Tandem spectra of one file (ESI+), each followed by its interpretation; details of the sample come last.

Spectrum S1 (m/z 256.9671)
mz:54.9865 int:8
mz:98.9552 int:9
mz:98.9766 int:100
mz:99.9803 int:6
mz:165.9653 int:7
Ranked ion formulas (unconfirmed): C8H5N2O4S2+ 0.26. RT 1127 s. CE 15.

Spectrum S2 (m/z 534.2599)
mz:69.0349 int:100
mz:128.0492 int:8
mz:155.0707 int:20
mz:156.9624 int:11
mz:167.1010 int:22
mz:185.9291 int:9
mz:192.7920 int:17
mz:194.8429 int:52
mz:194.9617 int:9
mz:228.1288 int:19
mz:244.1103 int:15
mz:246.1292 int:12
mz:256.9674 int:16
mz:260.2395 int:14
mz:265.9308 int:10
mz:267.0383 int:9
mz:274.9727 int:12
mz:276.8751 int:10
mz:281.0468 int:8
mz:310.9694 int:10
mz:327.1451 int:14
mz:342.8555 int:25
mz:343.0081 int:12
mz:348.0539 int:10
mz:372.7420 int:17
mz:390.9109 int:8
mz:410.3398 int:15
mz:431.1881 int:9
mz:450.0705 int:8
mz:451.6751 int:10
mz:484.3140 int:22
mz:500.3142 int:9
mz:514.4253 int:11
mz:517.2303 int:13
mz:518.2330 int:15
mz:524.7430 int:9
Neutral losses: NH3 to 517.2303. RT 1154 s. CE 15.

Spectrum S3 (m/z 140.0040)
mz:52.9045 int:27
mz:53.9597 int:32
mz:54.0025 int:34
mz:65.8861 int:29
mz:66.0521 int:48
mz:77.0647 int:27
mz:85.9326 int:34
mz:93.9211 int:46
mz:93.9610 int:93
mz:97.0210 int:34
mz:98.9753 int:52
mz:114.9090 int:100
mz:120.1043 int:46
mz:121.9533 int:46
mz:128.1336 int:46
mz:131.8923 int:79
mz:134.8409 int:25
Neutral losses: C2H6O to 93.9610, C3H2O3 to 54.0025. RT 1168 s. CE 15.

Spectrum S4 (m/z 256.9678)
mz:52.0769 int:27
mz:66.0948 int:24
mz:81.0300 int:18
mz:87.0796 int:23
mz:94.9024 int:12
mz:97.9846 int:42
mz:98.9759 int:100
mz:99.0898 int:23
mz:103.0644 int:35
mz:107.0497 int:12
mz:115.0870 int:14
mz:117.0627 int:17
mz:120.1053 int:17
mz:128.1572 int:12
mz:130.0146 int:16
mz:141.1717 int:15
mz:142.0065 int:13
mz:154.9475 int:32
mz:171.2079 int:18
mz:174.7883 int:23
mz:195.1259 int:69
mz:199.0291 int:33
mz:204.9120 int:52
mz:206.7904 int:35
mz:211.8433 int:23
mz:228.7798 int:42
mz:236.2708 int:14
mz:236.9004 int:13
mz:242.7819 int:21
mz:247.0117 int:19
Not annotated. RT 1179 s. CE 15.

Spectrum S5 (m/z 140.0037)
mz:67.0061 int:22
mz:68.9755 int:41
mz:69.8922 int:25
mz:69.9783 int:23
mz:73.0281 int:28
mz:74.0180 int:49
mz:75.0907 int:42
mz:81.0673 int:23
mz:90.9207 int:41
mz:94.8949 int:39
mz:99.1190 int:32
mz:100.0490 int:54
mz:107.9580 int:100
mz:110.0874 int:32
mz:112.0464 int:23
No annotation. RT 1192 s. CE 15.

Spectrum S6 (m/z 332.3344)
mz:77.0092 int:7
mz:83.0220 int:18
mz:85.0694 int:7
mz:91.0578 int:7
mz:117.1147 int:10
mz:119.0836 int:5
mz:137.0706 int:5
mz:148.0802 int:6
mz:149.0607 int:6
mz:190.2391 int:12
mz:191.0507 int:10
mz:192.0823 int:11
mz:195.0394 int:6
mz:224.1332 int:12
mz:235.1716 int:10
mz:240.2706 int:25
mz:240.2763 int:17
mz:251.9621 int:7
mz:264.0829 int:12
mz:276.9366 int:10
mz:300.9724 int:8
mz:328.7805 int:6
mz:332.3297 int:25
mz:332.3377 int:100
Unknown. RT 1200 s. CE 15.

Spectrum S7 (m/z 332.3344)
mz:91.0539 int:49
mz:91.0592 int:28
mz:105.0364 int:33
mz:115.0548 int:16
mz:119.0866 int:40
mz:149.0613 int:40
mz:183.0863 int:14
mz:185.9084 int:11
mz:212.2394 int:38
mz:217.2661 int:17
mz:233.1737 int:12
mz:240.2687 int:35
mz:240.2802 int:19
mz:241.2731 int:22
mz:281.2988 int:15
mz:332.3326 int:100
The ion is C23H42N+. A better scan would help confirm this. RT 1201 s. CE 15.

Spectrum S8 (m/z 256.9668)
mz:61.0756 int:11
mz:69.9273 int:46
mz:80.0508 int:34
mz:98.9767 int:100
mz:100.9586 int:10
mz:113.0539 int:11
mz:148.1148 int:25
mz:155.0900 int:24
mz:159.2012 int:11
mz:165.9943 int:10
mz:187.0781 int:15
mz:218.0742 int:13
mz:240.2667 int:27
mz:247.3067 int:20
Unknown. RT 1201 s. CE 15.

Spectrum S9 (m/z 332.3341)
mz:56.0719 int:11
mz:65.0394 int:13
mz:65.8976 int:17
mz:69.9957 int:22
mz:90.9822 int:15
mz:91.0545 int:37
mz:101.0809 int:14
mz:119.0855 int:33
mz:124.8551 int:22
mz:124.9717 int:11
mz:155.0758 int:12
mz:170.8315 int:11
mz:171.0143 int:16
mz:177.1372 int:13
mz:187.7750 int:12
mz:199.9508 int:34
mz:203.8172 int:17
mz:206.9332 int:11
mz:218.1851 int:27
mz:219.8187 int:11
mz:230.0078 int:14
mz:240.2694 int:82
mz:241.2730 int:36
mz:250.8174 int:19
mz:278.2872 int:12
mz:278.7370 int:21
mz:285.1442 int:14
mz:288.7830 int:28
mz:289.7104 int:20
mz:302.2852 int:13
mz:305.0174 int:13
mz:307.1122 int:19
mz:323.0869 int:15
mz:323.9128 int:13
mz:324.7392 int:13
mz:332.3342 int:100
Ranked ion formulas (unconfirmed): C23H42N+ 0.14. RT 1231 s. CE 15.

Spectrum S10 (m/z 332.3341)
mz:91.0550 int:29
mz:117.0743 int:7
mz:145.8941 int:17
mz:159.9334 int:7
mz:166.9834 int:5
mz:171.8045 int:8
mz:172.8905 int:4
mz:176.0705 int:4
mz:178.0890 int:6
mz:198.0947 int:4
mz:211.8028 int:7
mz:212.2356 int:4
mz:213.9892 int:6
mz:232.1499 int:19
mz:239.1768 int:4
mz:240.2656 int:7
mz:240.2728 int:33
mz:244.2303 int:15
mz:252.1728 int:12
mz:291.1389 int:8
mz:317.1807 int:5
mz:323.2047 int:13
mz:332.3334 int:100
The ion is C23H42N+. A better scan would help confirm this. RT 1231 s. CE 15.

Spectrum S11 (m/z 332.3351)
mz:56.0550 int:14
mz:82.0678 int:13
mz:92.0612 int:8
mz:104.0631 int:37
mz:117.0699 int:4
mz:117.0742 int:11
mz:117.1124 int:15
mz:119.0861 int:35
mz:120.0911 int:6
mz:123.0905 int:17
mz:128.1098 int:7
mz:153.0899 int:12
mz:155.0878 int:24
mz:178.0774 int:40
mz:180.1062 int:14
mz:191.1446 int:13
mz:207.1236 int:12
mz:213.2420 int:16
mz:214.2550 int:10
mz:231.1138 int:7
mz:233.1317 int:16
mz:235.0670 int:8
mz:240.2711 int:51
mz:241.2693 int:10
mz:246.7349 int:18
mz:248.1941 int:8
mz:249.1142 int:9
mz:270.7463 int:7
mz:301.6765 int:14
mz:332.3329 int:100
Neutral losses: C3H9NO2 to 241.2693. RT 1273 s. CE 15.

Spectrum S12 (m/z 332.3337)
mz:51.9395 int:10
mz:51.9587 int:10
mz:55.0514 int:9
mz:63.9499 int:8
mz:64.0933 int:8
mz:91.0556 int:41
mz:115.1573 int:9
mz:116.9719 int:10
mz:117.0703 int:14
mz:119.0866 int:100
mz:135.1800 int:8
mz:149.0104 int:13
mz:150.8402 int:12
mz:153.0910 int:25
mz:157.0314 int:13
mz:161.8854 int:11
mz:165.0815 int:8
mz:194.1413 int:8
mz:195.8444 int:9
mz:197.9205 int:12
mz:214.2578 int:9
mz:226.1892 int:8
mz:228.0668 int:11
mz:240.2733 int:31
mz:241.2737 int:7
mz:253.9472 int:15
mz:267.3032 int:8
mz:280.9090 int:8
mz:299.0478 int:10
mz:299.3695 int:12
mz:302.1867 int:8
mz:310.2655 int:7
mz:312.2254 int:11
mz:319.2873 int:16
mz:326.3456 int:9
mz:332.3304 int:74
The ion is C23H42N+. A better scan would help confirm this. RT 1283 s. CE 15.

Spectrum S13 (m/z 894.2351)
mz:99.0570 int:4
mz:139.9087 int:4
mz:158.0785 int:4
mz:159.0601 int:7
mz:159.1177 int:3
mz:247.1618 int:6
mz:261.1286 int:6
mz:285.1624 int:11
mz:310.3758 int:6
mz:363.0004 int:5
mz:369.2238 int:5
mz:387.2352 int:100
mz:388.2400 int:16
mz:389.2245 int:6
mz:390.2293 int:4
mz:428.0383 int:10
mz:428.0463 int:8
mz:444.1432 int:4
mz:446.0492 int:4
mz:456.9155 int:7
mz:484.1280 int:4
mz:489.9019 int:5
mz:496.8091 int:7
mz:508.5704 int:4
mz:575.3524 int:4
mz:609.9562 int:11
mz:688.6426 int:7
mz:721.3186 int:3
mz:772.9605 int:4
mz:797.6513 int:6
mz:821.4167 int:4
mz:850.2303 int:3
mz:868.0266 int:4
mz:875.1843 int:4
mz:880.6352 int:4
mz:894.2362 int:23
Likely formula C29H50N7O17P3S ([M+H]+, ion C29H51N7O17P3S+). Likely class: Fatty Acyls. A better scan would help confirm this. Estimated probability 0.83. RT 1284 s. CE 15.
Candidates for C29H50N7O17P3S [M+H]+, with the chance of each: octanoyl-CoA, CCCCCCCC(=O)SCCNC(=O)CCNC(=O)C(O)C(C)(C)COP(=O)(O)OP(=O)(O)OCC1OC(n2cnc3c(N)ncnc32)C(O)C1OP(=O)(O)O (0.42); CCCCCC(C)C(=O)SCCNC(=O)CCNC(=O)C(O)C(C)(C)COP(=O)(O)OP(=O)(O)OCC1OC(n2cnc3c(N)ncnc32)C(O)C1OP(=O)(O)O (0.04); Valproyl-CoA, CCCC(CCC)C(=O)SCCNC(=O)CCNC(=O)C(O)C(C)(C)COP(=O)(O)OP(=O)(O)OCC1OC(n2cnc3c(N)ncnc32)C(O)C1OP(=O)(O)O (0.03); CC(CC(C)(C)C)C(=O)SCCNC(=O)CCNC(=O)C(O)C(C)(C)COP(=O)(O)OP(=O)(O)OCC1OC(n2cnc3c(N)ncnc32)C(O)C1OP(=O)(O)O (0.03); CC(C)CCCCC(=O)SCCNC(=O)CCNC(=O)C(O)C(C)(C)COP(=O)(O)OP(=O)(O)OCC1OC(n2cnc3c(N)ncnc32)C(O)C1OP(=O)(O)O (0.03); none of these (0.45)

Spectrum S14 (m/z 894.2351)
mz:90.9093 int:3
mz:127.1137 int:5
mz:136.0635 int:10
mz:159.0592 int:10 (C6H11N2OS+)
mz:177.0012 int:4
mz:184.1007 int:4
mz:235.8290 int:4
mz:243.1137 int:3
mz:243.1239 int:3
mz:261.1296 int:22
mz:271.2225 int:4
mz:312.0539 int:6
mz:330.0578 int:6
mz:333.1525 int:6
mz:351.0146 int:7
mz:365.1491 int:5
mz:387.2344 int:100
mz:388.2267 int:4
mz:388.2378 int:16
mz:410.0363 int:3
mz:428.0421 int:10
mz:493.0803 int:5
mz:597.5217 int:4
mz:627.5785 int:4
mz:628.3722 int:3
mz:653.7325 int:4
mz:785.1572 int:3
mz:787.0079 int:8
mz:788.5864 int:4
mz:894.2330 int:43 (precursor)
Likely formula C29H50N7O17P3S ([M+H]+, ion C29H51N7O17P3S+). Likely class: Fatty Acyls. A better scan would help confirm this. Estimated probability 0.83. RT 1284 s. CE 15.
Candidates for C29H50N7O17P3S [M+H]+, with the chance of each: octanoyl-CoA, CCCCCCCC(=O)SCCNC(=O)CCNC(=O)C(O)C(C)(C)COP(=O)(O)OP(=O)(O)OCC1OC(n2cnc3c(N)ncnc32)C(O)C1OP(=O)(O)O (0.42); CCCCCC(C)C(=O)SCCNC(=O)CCNC(=O)C(O)C(C)(C)COP(=O)(O)OP(=O)(O)OCC1OC(n2cnc3c(N)ncnc32)C(O)C1OP(=O)(O)O (0.04); Valproyl-CoA, CCCC(CCC)C(=O)SCCNC(=O)CCNC(=O)C(O)C(C)(C)COP(=O)(O)OP(=O)(O)OCC1OC(n2cnc3c(N)ncnc32)C(O)C1OP(=O)(O)O (0.03); CC(CC(C)(C)C)C(=O)SCCNC(=O)CCNC(=O)C(O)C(C)(C)COP(=O)(O)OP(=O)(O)OCC1OC(n2cnc3c(N)ncnc32)C(O)C1OP(=O)(O)O (0.03); CC(C)CCCCC(=O)SCCNC(=O)CCNC(=O)C(O)C(C)(C)COP(=O)(O)OP(=O)(O)OCC1OC(n2cnc3c(N)ncnc32)C(O)C1OP(=O)(O)O (0.03); none of these (0.45)

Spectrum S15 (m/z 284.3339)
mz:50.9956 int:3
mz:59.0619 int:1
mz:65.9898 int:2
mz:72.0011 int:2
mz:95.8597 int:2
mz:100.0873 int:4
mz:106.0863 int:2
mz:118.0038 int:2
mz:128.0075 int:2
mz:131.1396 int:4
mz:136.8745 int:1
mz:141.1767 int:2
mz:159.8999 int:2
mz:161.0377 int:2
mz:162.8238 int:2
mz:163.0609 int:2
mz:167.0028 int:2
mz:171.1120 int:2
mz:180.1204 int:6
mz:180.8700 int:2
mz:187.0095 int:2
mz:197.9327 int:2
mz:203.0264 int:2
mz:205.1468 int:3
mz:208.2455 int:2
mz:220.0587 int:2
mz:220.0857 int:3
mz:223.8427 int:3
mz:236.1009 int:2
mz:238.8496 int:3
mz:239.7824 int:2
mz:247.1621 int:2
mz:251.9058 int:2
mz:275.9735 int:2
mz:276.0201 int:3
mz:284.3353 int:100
No confident match or formula. RT 1293 s. CE 15.

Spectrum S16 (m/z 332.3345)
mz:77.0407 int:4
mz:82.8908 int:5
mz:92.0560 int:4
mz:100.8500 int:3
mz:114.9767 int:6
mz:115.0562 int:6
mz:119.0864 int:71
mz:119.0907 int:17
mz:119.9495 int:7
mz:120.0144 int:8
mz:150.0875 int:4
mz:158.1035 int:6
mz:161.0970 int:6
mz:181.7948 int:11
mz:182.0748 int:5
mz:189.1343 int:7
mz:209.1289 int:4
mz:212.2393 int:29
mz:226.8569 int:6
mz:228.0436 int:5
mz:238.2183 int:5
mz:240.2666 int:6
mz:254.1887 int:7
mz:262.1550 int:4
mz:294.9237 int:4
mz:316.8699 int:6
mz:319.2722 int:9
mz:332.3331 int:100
The ion is C23H42N+. A better scan would help confirm this. RT 1293 s. CE 15.

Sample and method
Mass spectrometer: Waters SYNAPT G2-S
